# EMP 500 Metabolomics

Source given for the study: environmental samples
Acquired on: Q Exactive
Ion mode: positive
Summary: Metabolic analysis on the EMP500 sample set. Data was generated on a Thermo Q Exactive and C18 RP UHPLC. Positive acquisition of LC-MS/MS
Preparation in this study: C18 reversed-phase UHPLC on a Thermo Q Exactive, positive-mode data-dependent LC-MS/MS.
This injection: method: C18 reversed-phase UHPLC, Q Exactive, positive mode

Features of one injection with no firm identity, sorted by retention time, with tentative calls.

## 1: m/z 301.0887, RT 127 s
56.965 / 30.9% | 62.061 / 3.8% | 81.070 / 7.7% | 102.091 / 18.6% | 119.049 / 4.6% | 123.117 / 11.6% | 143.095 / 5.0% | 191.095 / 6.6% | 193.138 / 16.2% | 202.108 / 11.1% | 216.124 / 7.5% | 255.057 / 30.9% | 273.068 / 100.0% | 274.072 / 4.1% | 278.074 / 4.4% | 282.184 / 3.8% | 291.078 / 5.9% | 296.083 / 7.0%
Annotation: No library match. Formula: undetermined. Small ions: 81.070 C6H9+.

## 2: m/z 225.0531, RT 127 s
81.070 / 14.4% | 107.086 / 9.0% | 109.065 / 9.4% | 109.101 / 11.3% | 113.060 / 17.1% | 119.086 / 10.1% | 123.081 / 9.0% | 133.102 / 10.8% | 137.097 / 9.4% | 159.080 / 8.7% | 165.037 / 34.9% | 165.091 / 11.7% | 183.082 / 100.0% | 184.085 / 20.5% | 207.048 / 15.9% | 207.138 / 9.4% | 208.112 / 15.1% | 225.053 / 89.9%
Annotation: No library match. Formula: undetermined. Small ions: 81.070 C6H9+.

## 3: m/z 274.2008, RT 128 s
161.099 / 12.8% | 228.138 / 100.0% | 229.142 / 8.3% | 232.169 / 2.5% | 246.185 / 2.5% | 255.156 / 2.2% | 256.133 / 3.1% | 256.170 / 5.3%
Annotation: Tentative composition C14H28NO4+. A better scan would help confirm this.

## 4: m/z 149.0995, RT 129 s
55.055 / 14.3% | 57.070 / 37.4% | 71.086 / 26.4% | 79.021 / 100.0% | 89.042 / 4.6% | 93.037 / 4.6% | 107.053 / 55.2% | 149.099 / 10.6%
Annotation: C7H17OS+; most likely C7H16OS as [M+H]+. No structure assigned. Confidence 0.79.
Annotated peaks: 149.099: C7H17OS+ precursor | 107.053: C4H11OS+ | 93.037: C3H9OS+ | 89.042: C4H9S+ | 79.021: C2H7OS+ | 71.086: C5H11+ | 57.070: C4H9+ | 55.055: C4H7+

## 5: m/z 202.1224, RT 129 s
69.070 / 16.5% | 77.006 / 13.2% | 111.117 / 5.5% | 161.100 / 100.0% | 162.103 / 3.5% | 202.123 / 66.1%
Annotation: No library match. Formula: undetermined. Small ions: 69.070 C5H9+.

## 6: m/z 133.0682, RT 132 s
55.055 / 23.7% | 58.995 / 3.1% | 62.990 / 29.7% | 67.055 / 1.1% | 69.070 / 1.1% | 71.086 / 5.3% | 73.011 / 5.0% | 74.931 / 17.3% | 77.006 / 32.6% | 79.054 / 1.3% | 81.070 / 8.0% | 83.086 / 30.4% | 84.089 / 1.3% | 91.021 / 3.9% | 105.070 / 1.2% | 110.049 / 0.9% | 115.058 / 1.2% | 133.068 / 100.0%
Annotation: C6H13OS+; most likely C6H12OS as [M+H]+. No structure assigned. Confidence 0.87.
Chance of each structure for C6H12OS [M+H]+: 1-sulfinylhexane, CCCCCC=S=O: 0.37 | 3-methyl-1-sulfinylpentane, CCC(C)CC=S=O: 0.14 | not listed: 0.49
Annotated peaks: 133.068: C6H13OS+ precursor | 91.021: C3H7OS+ | 83.086: C6H11+ | 81.070: C6H9+ | 79.054: C6H7+ | 77.006: C2H5OS+ | 73.011: C3H5S+ | 71.086: C5H11+ | 62.990: CH3OS+ | 58.995: C2H3S+ | 55.055: C4H7+

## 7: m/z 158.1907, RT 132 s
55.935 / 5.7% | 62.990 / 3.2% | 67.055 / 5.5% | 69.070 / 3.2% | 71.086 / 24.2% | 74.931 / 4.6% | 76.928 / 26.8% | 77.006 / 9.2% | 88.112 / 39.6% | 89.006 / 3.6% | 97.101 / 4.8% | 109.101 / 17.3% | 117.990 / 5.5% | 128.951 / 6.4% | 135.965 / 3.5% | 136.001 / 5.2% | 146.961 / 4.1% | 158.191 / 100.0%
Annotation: Ion formula C10H24N+; adduct and structure open.

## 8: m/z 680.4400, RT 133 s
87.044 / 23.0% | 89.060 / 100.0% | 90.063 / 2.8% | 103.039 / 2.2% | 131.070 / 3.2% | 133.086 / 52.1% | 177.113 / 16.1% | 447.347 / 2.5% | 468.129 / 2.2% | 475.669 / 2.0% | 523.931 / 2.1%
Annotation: C30H66NO15+; most likely C30H62O15 as [M+NH4]+. No structure assigned. Likely class: Organooxygen compounds. Confidence 0.87.
Chance of each structure for C30H62O15 [M+NH4]+: CCOCCOCCOCCOCCOCCOCCOCCOCCOCCOCCOCCOCCOCCOCCO: 0.43 | OCCOCCOCCOCCOCCOCCOCCCCOCCOCCOCCOCCOCCOCCOCCO: 0.17 | not listed: 0.40
Annotated peaks: 177.113: C8H17O4+ | 133.086: C6H13O3+ | 89.060: C4H9O2+ | 87.044: C4H7O2+

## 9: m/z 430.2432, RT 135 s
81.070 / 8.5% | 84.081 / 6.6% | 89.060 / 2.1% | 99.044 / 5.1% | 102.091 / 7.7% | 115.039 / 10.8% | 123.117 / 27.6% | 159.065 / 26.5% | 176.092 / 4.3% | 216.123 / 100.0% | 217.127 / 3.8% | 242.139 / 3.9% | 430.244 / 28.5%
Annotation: [M+H]+ of C21H35NO8, probably COC(=O)CCC(=O)OCCN1C(C)(C)CC(OC(=O)CCC(=O)OC)CC1(C)C. Likely class: Carboxylic acids and derivatives. Confidence 0.78.
Chance of each structure for C21H35NO8 [M+H]+: COC(=O)CCC(=O)OCCN1C(C)(C)CC(OC(=O)CCC(=O)OC)CC1(C)C: 0.78 | not listed: 0.22
Annotated peaks: 430.244: C21H36NO8+ precursor | 216.123: C10H18NO4+ | 176.092: C7H14NO4+ | 159.065: C7H11O4+ (*CCOC(=O)CCC(=O)OC) | 123.117: C9H15+ | 115.039: C5H7O3+ (*C(=O)CCC(=O)OC) | 102.091: C5H12NO+ | 99.044: C5H7O2+ | 84.081: C5H10N+ tetrahydropyridinium (piperidine type) | 81.070: C6H9+

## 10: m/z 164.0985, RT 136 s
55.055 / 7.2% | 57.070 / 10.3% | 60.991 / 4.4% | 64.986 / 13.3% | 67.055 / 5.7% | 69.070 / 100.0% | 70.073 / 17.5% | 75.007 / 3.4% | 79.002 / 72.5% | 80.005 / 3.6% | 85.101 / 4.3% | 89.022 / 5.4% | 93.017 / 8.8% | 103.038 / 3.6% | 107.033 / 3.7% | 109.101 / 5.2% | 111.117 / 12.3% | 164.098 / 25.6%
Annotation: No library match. Formula: undetermined.

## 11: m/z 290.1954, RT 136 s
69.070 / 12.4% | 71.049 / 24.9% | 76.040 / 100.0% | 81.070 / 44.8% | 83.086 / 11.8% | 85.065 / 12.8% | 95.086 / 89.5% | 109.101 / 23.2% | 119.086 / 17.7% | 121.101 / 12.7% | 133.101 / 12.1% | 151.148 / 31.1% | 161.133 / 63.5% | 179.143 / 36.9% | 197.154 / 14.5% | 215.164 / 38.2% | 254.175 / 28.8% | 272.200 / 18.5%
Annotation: C14H28NO5+; most likely C14H27NO5 as [M+H]+. No structure assigned. Likely class: Carboxylic acids and derivatives. Confidence 0.83.
Annotated peaks: 254.175: C14H24NO3+ | 215.164: C12H23O3+ | 197.154: C12H21O2+ | 179.143: C12H19O+ | 161.133: C12H17+ | 151.148: C11H19+ | 133.101: C10H13+ | 121.101: C9H13+ | 119.086: C9H11+ | 109.101: C8H13+ | 95.086: C7H11+ | 85.065: C5H9O+ | 83.086: C6H11+ | 81.070: C6H9+ | 76.040: C2H6NO2+ | 71.049: C4H7O+ | 69.070: C5H9+

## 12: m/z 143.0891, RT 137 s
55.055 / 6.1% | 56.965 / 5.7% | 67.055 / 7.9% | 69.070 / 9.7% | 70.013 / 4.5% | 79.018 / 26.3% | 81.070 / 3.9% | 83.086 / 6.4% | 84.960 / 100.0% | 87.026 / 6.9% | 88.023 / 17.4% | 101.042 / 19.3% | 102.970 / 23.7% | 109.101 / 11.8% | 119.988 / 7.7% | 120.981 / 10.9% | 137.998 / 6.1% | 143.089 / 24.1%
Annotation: Ion formula C8H15S+; adduct and structure open. This ion alone may not settle the call. Some main peaks are unassigned, so the spectrum may be mixed.

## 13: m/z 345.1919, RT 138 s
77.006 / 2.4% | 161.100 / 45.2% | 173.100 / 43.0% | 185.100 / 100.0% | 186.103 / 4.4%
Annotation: Tentative composition C21H26N2NaO+. This ion alone may not settle the call. Some main peaks are unassigned, so the spectrum may be mixed.

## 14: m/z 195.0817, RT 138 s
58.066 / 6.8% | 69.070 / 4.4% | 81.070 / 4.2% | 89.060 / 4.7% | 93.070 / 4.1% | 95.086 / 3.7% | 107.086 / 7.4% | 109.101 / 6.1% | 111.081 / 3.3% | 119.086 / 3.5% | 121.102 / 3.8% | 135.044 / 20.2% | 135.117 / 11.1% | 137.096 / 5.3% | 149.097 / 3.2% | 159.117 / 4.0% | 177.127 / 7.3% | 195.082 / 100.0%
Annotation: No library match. Formula: undetermined. Small ions: 121.102 C9H13+, 119.086 C9H11+, 109.101 C8H13+, 89.060 C4H9O2+, 69.070 C5H9+, 58.066 C3H8N+. Often a marker: 89.060 (polyethylene glycol unit); isomers are possible.

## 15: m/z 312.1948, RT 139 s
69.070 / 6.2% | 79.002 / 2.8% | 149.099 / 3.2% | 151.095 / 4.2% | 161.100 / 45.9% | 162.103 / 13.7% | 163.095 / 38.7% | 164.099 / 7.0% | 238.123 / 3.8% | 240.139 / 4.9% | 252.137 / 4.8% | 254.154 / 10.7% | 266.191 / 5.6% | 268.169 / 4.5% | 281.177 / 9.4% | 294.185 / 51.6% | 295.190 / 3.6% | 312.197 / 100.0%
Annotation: Tentative composition C20H26NO2+. A better scan would help confirm this.

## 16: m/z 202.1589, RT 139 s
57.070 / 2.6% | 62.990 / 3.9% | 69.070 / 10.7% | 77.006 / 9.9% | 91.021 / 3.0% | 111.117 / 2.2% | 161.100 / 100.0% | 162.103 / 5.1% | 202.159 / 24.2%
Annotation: Tentative composition C14H20N+. A better scan would help confirm this. Some main peaks are unassigned, so the spectrum may be mixed.

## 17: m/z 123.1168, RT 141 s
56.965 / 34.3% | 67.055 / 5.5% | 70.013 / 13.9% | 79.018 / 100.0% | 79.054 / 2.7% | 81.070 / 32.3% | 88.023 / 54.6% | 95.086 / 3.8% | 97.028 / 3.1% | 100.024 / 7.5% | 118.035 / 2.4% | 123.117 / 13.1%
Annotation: Tentative composition C9H15+. Some main peaks are unassigned, so the spectrum may be mixed.

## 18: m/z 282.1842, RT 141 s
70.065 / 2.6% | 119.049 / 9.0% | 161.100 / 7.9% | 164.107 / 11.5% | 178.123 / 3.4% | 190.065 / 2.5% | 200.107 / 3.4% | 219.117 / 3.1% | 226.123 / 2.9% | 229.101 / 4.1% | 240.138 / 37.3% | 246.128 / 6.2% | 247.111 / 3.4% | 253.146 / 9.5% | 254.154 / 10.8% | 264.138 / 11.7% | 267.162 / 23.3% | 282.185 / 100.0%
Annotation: Tentative composition C19H24NO+. A better scan would help confirm this. Confidence 0.67.
Annotated peaks: 282.185: C19H24NO+ precursor | 267.162: C18H21NO+• | 254.154: C17H20NO+ | 253.146: C17H19NO+• | 240.138: C16H18NO+ | 226.123: C15H16NO+ | 219.117: C17H15+ | 200.107: C13H14NO+ | 178.123: C11H16NO+ | 164.107: C10H14NO+ | 119.049: C8H7O+ | 70.065: C4H8N+

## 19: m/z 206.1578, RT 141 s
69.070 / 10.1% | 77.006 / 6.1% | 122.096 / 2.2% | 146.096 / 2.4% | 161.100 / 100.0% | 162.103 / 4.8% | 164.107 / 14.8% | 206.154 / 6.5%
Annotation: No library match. Candidate ion formulas, none certain: C10H24NOS+ (score 0.31, explains 72%). Neutral losses: C2H7N to 161.100.

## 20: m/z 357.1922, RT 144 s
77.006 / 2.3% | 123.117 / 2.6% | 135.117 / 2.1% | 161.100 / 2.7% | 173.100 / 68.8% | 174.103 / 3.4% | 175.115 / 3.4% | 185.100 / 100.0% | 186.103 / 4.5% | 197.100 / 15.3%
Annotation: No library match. Candidate ion formulas, none certain: C19H33O2S2+ (score 0.33, explains 82%).

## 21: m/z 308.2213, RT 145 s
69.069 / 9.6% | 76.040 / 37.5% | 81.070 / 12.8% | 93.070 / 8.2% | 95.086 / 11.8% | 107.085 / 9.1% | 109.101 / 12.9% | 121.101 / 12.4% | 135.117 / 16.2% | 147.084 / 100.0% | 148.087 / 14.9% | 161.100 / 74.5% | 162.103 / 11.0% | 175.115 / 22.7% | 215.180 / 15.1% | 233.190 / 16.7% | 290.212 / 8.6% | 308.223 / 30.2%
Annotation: Tentative composition C18H30NO3+.

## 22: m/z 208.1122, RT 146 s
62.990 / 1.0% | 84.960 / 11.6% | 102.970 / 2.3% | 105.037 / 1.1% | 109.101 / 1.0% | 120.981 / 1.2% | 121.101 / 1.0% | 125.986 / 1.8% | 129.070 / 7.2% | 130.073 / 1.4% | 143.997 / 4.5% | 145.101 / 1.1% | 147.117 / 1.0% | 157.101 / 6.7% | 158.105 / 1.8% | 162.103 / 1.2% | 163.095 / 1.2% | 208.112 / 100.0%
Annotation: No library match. Formula: undetermined. Small ions: 129.070 C10H9+.

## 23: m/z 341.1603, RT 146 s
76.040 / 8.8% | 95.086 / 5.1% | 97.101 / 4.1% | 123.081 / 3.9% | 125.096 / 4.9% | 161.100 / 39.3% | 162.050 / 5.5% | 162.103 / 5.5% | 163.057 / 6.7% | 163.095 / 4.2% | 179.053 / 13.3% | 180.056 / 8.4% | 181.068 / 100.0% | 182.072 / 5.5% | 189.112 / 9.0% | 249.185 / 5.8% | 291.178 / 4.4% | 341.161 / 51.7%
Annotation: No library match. Formula: undetermined. Small ions: 95.086 C7H11+, 76.040 C2H6NO2+.

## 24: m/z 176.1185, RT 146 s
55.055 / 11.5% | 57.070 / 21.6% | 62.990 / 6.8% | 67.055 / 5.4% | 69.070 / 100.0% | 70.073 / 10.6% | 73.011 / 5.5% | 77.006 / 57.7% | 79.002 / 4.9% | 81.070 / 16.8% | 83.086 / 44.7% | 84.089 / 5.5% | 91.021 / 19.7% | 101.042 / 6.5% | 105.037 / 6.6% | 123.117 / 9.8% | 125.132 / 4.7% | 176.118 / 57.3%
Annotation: C9H19OS+; most likely C9H18OS as [M+H]+. No structure assigned. The selected precursor is its M+1 isotope peak. Confidence 0.73.

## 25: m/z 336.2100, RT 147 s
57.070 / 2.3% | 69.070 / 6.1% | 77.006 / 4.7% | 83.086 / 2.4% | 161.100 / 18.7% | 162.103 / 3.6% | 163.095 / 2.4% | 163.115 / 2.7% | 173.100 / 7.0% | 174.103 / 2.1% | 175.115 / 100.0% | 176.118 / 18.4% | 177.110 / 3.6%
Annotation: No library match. Candidate ion formulas, none certain: C18H30N3OS+ (score 0.38, explains 92%). Small ions: 69.070 C5H9+.
